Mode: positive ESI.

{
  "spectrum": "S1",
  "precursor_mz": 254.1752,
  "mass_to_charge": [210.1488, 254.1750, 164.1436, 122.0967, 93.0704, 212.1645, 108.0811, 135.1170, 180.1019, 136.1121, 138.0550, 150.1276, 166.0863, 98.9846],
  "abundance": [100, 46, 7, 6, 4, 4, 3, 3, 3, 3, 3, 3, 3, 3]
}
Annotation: Best ion formula, uncertain: C14H24NO3+. Collision energy 27.5.
Peaks: 254.1750: precursor | 212.1645: C12H22NO2+ loss of C2H2O | 210.1488: C12H20NO2+ loss of C2H4O | 164.1436: C11H18N+ loss of C3H6O3 | 122.0967: C8H12N+ loss of C6H12O3 | 93.0704: C7H9+ loss of C7H15NO3

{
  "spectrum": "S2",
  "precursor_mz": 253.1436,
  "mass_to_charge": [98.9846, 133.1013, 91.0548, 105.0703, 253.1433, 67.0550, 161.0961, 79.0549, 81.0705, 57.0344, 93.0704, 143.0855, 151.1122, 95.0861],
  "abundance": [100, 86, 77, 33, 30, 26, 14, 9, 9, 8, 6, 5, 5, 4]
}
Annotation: The ion is C14H21O4+. Collision energy 27.5.
Peaks: 253.1433: precursor | 161.0961: C11H13O+ loss of C3H8O3 | 151.1122: C10H15O+ loss of C4H6O3 | 143.0855: C11H11+ loss of C3H10O4 | 133.1013: C10H13+ loss of C4H8O4 | 105.0703: C8H9+ loss of C6H12O4 | 95.0861: C7H11+ loss of C7H10O4 | 93.0704: C7H9+ loss of C7H12O4 | 91.0548: C7H7+ loss of C7H14O4 | 81.0705: C6H9+ loss of C8H12O4 | 79.0549: C6H7+ loss of C8H14O4 | 67.0550: C5H7+ loss of C9H14O4 | 57.0344: C3H5O+ loss of C11H16O3

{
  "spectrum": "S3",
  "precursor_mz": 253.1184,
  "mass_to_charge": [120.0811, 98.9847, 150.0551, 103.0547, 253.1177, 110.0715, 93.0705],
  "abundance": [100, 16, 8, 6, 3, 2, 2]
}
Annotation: Likely H-Phe-Ser-OH, NC(Cc1ccccc1)C(=O)NC(CO)C(=O)O or a close isomer (C12H16N2O4, [M+H]+). Likely class: Carboxylic acids and derivatives. Collision energy 27.5.
Peaks: 253.1177: precursor | 150.0551: C8H8NO2+ loss of C4H9NO2 | 120.0811: C8H10N+ loss of C4H7NO4 | 103.0547: C8H7+ loss of C4H10N2O4
Possible structures for C12H16N2O4 [M+H]+ (probability): H-Phe-Ser-OH, NC(Cc1ccccc1)C(=O)NC(CO)C(=O)O 76% | not listed 24%

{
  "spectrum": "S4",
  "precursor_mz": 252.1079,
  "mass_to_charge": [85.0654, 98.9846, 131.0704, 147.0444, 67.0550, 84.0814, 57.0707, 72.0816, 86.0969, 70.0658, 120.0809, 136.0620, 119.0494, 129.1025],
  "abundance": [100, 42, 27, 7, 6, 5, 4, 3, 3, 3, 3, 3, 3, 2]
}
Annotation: Best ion formula, uncertain: C9H18NO7+. This spectrum alone may not be enough to confirm it. Collision energy 27.5.
Peaks: 131.0704: C6H11O3+ loss of C3H7NO4 | 85.0654: C5H9O+ loss of C4H9NO6 | 84.0814: C5H10N+ loss of C4H8O7 | 67.0550: C5H7+ loss of C4H11NO7

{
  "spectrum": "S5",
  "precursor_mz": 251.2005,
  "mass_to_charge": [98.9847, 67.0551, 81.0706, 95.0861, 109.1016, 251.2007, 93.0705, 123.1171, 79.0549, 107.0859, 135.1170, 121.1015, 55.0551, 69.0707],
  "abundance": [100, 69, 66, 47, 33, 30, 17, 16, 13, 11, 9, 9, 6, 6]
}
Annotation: The ion is C16H27O2+. Collision energy 27.5.
Peaks: 251.2007: precursor | 135.1170: C10H15+ loss of C6H12O2 | 123.1171: C9H15+ loss of C7H12O2 | 121.1015: C9H13+ loss of C7H14O2 | 109.1016: C8H13+ loss of C8H14O2 | 107.0859: C8H11+ loss of C8H16O2 | 95.0861: C7H11+ loss of C9H16O2 | 93.0705: C7H9+ loss of C9H18O2 | 81.0706: C6H9+ loss of C10H18O2 | 79.0549: C6H7+ loss of C10H20O2 | 69.0707: C5H9+ loss of C11H18O2 | 67.0551: C5H7+ loss of C11H20O2 | 55.0551: C4H7+ loss of C12H20O2

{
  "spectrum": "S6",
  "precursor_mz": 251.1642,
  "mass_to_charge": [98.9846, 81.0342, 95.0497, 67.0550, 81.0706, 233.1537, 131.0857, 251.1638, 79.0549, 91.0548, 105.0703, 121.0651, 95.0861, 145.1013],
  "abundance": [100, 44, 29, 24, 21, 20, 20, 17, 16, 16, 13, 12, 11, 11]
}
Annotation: The ion is C15H23O3+. Collision energy 27.5.
Peaks: 251.1638: precursor | 233.1537: C15H21O2+ loss of H2O | 145.1013: C11H13+ loss of C4H10O3 | 131.0857: C10H11+ loss of C5H12O3 | 121.0651: C8H9O+ loss of C7H14O2 | 105.0703: C8H9+ loss of C7H14O3 | 95.0861: C7H11+ loss of C8H12O3 | 95.0497: C6H7O+ loss of C9H16O2 | 91.0548: C7H7+ loss of C8H16O3 | 81.0706: C6H9+ loss of C9H14O3 | 81.0342: C5H5O+ loss of C10H18O2 | 79.0549: C6H7+ loss of C9H16O3 | 67.0550: C5H7+ loss of C10H16O3

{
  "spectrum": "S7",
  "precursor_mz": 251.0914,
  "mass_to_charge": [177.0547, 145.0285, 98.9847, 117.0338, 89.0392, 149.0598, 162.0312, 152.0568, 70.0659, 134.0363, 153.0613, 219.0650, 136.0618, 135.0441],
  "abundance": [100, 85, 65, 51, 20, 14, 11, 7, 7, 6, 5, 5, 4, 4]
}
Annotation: Ion C13H15O5+, likely [M+H]+ of C13H14O5; structure open. Collision energy 27.5.
Peaks: 219.0650: C12H11O4+ loss of CH4O | 177.0547: C10H9O3+ loss of C3H6O2 | 162.0312: C9H6O3+• | 149.0598: C9H9O2+ loss of C4H6O3 | 145.0285: C9H5O2+ loss of C4H10O3 | 117.0338: C8H5O+ loss of C5H10O4 | 89.0392: C7H5+ loss of C6H10O5
Possible structures for C13H14O5 [M+H]+ (probability): COC(=O)C=Cc1ccc(OC(C)=O)c(OC)c1 6% | 2-oxopropyl 3-(4-hydroxy-3-methoxyphenyl)prop-2-enoate, COc1cc(C=CC(=O)OCC(C)=O)ccc1O 4% | COc1cc(C=CC(=O)OCC2CO2)ccc1O 4% | not listed 86%

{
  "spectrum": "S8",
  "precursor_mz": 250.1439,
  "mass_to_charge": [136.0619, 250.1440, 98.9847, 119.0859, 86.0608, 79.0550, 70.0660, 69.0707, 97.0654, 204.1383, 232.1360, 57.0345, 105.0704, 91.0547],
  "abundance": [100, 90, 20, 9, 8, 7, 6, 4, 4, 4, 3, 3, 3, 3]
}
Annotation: Best ion formula, uncertain: C14H20NO3+. Much of the strong signal is not assigned to this ion. Collision energy 27.5.

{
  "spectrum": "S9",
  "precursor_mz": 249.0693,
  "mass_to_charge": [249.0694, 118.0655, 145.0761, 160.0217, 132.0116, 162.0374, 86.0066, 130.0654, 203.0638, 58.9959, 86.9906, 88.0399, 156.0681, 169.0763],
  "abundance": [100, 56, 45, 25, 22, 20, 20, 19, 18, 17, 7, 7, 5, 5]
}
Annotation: [M+H]+ of C12H12N2O2S, probably 2-(1H-indol-3-yl)-1,3-thiazolidine-4-carboxylic acid, O=C(O)C1CSC(c2c[nH]c3ccccc23)N1. Likely class: Carboxylic acids and derivatives. Collision energy 27.5.
Peaks: 249.0694: precursor | 203.0638: C11H11N2S+ loss of CH2O2 | 169.0763: C11H9N2+ loss of CH4O2S | 162.0374: C9H8NS+ loss of C3H5NO2 | 160.0217: C9H6NS+ loss of C3H7NO2 | 145.0761: C9H9N2+ loss of C3H4O2S | 132.0116: C4H6NO2S+ from *C1NC(C(=O)O)CS1 | 130.0654: C9H8N+ indolylmethyl (quinolinium) | 118.0655: C8H8N+ from *c1c[nH]c2ccccc12 | 88.0399: C3H6NO2+ loss of C9H7NS | 86.9906: C3H3OS+ loss of C9H10N2O | 86.0066: C3H4NS+ loss of C9H9NO2 | 58.9959: C2H3S+ loss of C10H10N2O2
Possible structures for C12H12N2O2S [M+H]+ (probability): 2-(1H-indol-3-yl)-1,3-thiazolidine-4-carboxylic acid, O=C(O)C1CSC(c2c[nH]c3ccccc23)N1 72% | 2-[cyano(phenyl)methyl]-1,3-thiazolidine-4-carboxylic acid, N#CC(c1ccccc1)C1NC(C(=O)O)CS1 5% | not listed 23%

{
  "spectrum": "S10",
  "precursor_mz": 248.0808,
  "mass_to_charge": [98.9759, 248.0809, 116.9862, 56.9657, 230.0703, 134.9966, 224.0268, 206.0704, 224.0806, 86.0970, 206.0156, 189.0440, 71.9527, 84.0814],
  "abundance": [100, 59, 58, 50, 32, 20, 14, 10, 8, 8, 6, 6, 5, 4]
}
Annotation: Probably not a sample metabolite as such: calcium adduct ion, CaC8H18NO5+. Collision energy 27.5.

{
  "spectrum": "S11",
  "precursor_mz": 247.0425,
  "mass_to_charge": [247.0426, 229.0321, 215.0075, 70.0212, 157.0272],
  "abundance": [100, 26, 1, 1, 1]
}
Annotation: Best ion formula, uncertain: C7H12NaO8+. Collision energy 27.5.
Peaks: 247.0426: precursor | 229.0321: C7H10NaO7+ loss of H2O

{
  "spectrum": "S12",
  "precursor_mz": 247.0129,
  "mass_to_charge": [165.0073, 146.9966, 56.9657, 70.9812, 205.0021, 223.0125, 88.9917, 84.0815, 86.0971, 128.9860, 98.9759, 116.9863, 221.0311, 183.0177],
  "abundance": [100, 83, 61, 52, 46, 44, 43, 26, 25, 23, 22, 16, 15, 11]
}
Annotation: Probably not a sample metabolite as such: calcium adduct ion, CaC7H11O7+. Collision energy 27.5.

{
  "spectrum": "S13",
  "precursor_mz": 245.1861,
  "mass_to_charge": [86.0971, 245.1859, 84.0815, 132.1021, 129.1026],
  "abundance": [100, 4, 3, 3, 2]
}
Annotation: [M+H]+ of C12H24N2O3; a weak lead is H-Leu-Ile-OH, CCC(C)C(NC(=O)C(N)CC(C)C)C(=O)O or something close to it. Collision energy 27.5.
Peaks: 245.1859: precursor | 86.0971: C5H12N+ loss of C7H13NO3
Possible structures for C12H24N2O3 [M+H]+ (probability): Isoleucylisoleucine, CCC(C)C(N)C(=O)NC(C(=O)O)C(C)CC 6% | Leucylleucine, CC(C)CC(N)C(=O)NC(CC(C)C)C(=O)O 5% | H-Leu-Ile-OH, CCC(C)C(NC(=O)C(N)CC(C)C)C(=O)O 5% | H-Ile-Leu-OH, CCC(C)C(N)C(=O)NC(CC(C)C)C(=O)O 4% | not listed 80%

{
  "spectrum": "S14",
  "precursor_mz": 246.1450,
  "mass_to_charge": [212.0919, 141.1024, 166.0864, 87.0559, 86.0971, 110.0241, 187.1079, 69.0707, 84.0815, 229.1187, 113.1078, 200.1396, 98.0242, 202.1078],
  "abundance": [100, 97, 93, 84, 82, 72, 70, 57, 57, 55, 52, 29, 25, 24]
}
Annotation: Ion C10H20N3O4+, likely [M+H]+ of C10H19N3O4; structure open. Likely class: Carboxylic acids and derivatives. Collision energy 27.5.
Peaks: 229.1187: C10H17N2O4+ loss of NH3 | 202.1078: C9H16NO4+ loss of CH4N2 | 200.1396: C9H18N3O2+ loss of CH2O2 | 187.1079: C8H15N2O3+ loss of C2H5NO | 166.0864: C9H12NO2+ loss of CH8N2O2 | 141.1024: C7H13N2O+ loss of C3H7NO3 | 113.1078: C6H13N2+ loss of C4H7NO4 | 110.0241: C5H4NO2+ loss of C5H16N2O2 | 98.0242: C4H4NO2+ loss of C6H16N2O2 | 87.0559: C3H7N2O+ loss of C7H13NO3 | 86.0971: C5H12N+ loss of C5H8N2O4 | 84.0815: C5H10N+ loss of C5H10N2O4 | 69.0707: C5H9+ loss of C5H11N3O4
Possible structures for C10H19N3O4 [M+H]+ (probability): Asparaginyl-Isoleucine, CCC(C)C(NC(=O)C(N)CC(N)=O)C(=O)O 18% | Asn-Leu, CC(C)CC(NC(=O)C(N)CC(N)=O)C(=O)O 4% | not listed 78%

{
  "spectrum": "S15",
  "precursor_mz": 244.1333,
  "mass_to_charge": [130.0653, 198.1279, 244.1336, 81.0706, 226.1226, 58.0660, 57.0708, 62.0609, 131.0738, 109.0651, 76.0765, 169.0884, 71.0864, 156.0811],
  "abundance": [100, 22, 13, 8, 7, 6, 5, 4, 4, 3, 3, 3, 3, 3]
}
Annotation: Ion C15H18NO2+, likely [M+H]+ of C15H17NO2; structure open. Likely class: Indoles and derivatives. Collision energy 27.5.
Peaks: 244.1336: precursor | 226.1226: C15H16NO+ loss of H2O | 198.1279: C14H16N+ loss of CH2O2 | 130.0653: C9H8N+ loss of C6H10O2 | 81.0706: C6H9+ loss of C9H9NO2 | 62.0609: C2H8NO+ loss of C13H10O | 58.0660: C3H8N+ loss of C12H10O2 | 57.0708: C4H9+ loss of C11H9NO2
Possible structures for C15H17NO2 [M+H]+ (probability): 1-(1H-indol-3-ylmethyl)cyclopentane-1-carboxylic acid, O=C(O)C1(Cc2c[nH]c3ccccc23)CCCC1 17% | CC1(C)CC1(Cc1c[nH]c2ccccc12)C(=O)O 5% | CC1(C)C(Cc2c[nH]c3ccccc23)C1C(=O)O 5% | 5-(1H-indol-3-yl)-4,4-dimethylpent-2-enoic acid, CC(C)(C=CC(=O)O)Cc1c[nH]c2ccccc12 5% | not listed 68%

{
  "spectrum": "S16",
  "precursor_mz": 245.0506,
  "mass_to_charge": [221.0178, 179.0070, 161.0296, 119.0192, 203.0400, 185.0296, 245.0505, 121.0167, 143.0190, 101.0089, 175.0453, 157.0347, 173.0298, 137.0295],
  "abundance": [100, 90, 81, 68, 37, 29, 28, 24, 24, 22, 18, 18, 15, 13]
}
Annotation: Precursor loses C2H2O to 203.0400, C2H4O2 to 185.0296. Collision energy 27.5.

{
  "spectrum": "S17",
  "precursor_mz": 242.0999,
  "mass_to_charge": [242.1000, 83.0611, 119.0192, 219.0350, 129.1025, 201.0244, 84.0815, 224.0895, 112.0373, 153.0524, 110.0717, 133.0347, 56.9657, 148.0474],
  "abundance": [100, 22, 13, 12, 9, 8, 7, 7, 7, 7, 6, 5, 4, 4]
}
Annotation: Best ion formula, uncertain: C9H17NNaO5+. This spectrum alone may not be enough to confirm it. Collision energy 27.5.

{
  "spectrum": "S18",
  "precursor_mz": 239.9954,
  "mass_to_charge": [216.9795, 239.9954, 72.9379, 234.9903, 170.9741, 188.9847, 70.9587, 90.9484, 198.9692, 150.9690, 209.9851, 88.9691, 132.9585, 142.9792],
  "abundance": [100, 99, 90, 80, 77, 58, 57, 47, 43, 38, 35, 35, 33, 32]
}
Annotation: Likely inorganic or metal-containing ion. Collision energy 27.5.

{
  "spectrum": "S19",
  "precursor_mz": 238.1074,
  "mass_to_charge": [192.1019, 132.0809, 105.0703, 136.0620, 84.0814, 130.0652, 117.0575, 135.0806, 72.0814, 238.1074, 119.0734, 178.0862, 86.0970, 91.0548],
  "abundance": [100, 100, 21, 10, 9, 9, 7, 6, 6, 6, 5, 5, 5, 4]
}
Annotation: [M+H]+ of C12H15NO4; a weak lead is 2-[(2-methoxyacetyl)amino]-3-phenylpropanoic acid, COCC(=O)NC(Cc1ccccc1)C(=O)O or something close to it. Likely class: Carboxylic acids and derivatives. Collision energy 27.5.
Peaks: 238.1074: precursor | 192.1019: C11H14NO2+ loss of CH2O2 | 178.0862: C10H12NO2+ loss of C2H4O2 | 135.0806: C9H11O+ loss of C3H5NO3 | 132.0809: C9H10N+ loss of C3H6O4 | 130.0652: C9H8N+ loss of C3H8O4 | 105.0703: C8H9+ loss of C4H7NO4 | 86.0970: C5H12N+ loss of C7H4O4 | 84.0814: C5H10N+ loss of C7H6O4 | 72.0814: C4H10N+ loss of C8H6O4
Possible structures for C12H15NO4 [M+H]+ (probability): 2-[(2-methoxyacetyl)amino]-3-phenylpropanoic acid, COCC(=O)NC(Cc1ccccc1)C(=O)O 34% | N-lactoyl-phenylalanine, CC(O)C(=O)NC(Cc1ccccc1)C(=O)O 5% | not listed 61%

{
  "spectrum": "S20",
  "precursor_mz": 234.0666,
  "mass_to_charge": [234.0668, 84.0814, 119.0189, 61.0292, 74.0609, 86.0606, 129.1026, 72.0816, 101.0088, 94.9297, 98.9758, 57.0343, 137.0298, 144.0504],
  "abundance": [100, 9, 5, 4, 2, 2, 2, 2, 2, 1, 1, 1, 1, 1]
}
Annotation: Not annotated. Collision energy 27.5.

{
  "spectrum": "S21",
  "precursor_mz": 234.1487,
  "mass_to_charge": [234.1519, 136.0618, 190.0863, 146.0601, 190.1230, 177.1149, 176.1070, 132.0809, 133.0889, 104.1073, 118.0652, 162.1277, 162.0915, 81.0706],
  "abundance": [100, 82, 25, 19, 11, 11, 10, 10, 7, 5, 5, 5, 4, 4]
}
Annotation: By mass alone: 162.1277 C11H16N+, 146.0601 C9H8NO+, 132.0809 C9H10N+, 118.0652 C8H8N+, 104.1073 C5H14NO+. Collision energy 27.5.

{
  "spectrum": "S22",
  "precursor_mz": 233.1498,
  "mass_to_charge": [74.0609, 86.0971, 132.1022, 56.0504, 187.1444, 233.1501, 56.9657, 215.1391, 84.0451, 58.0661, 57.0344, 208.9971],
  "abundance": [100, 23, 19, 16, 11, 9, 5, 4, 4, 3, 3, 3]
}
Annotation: Ion C10H21N2O4+, likely [M+H]+ of C10H20N2O4; structure open. Likely class: Carboxylic acids and derivatives. Collision energy 27.5.
Peaks: 233.1501: precursor | 187.1444: C9H19N2O2+ loss of CH2O2 | 132.1022: C6H14NO2+ loss of C4H7NO2 | 86.0971: C5H12N+ loss of C5H9NO4 | 74.0609: C3H8NO+ loss of C7H13NO3 | 56.0504: C3H6N+ loss of C7H15NO4
Possible structures for C10H20N2O4 [M+H]+ (probability): Threonylleucine, CC(C)CC(NC(=O)C(N)C(C)O)C(=O)O 30% | Thr-Ile, CCC(C)C(NC(=O)C(N)C(C)O)C(=O)O 10% | not listed 60%

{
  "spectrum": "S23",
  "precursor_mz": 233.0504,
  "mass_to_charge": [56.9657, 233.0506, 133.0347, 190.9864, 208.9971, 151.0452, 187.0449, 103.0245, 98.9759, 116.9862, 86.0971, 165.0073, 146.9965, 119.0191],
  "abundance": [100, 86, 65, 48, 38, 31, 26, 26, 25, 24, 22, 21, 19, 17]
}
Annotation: Precursor loses CH2O2 to 187.0449. Collision energy 27.5.

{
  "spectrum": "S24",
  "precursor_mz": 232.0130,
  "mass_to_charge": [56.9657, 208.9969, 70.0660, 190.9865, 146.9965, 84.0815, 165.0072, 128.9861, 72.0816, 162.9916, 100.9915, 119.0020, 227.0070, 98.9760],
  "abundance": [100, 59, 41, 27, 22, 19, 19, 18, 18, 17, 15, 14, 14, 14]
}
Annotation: Not annotated. Collision energy 27.5.

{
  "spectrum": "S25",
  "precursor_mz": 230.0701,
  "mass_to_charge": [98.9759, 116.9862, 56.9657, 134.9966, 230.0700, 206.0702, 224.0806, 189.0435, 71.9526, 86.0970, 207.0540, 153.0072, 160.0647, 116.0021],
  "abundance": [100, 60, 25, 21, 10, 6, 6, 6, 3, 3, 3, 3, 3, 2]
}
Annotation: Probably not a sample metabolite as such: calcium adduct ion, CaC8H16NO4+. Collision energy 27.5.

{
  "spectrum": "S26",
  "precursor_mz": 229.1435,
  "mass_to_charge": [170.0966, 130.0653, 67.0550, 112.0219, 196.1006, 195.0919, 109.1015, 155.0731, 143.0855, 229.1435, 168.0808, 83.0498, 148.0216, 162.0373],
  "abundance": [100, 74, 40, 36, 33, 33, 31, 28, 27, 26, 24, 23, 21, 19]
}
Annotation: Best ion formula, uncertain: C12H21O4+. This spectrum alone may not be enough to confirm it. Collision energy 27.5.

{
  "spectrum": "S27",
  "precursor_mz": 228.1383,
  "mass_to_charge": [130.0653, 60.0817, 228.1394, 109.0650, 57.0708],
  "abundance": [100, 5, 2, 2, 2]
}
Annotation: [M+H]+ of C15H17NO; best candidate, uncertain: 2-(1H-indol-3-ylmethyl)cyclohexan-1-one, O=C1CCCCC1Cc1c[nH]c2ccccc12. Likely class: Indoles and derivatives. Collision energy 27.5.
Peaks: 228.1394: precursor | 130.0653: C9H8N+ loss of C6H10O | 60.0817: C3H10N+ loss of C12H8O
Possible structures for C15H17NO [M+H]+ (probability): 2-(1H-indol-3-ylmethyl)cyclohexan-1-one, O=C1CCCCC1Cc1c[nH]c2ccccc12 64% | not listed 36%

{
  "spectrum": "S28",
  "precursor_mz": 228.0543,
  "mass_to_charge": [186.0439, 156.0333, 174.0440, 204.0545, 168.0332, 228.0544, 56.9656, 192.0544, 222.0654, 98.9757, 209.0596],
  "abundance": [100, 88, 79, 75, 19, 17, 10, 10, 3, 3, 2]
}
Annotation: Probably not a sample metabolite as such: calcium adduct ion, CaC8H14NO4+. Collision energy 27.5.

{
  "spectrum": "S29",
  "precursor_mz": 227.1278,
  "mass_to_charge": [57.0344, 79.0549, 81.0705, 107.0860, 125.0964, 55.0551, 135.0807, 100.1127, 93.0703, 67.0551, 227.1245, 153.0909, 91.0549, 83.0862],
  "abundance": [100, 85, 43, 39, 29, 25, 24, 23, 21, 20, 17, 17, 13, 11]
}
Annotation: Ion C12H19O4+, likely [M+H]+ of C12H18O4; structure open. Collision energy 27.5.
Peaks: 153.0909: C9H13O2+ loss of C3H6O2 | 135.0807: C9H11O+ loss of C3H8O3 | 125.0964: C8H13O+ loss of C4H6O3 | 107.0860: C8H11+ loss of C4H8O4 | 93.0703: C7H9+ loss of C5H10O4 | 91.0549: C7H7+ loss of C5H12O4 | 83.0862: C6H11+ loss of C6H8O4 | 81.0705: C6H9+ loss of C6H10O4 | 79.0549: C6H7+ loss of C6H12O4 | 67.0551: C5H7+ loss of C7H12O4 | 57.0344: C3H5O+ loss of C9H14O3 | 55.0551: C4H7+ loss of C8H12O4

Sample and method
Species named by the depositors: Raphanus sativus
Acquired on: Q Exactive
Data set: Reference metabolome of Raphanus sativus, several tissues, redundant spectra removed
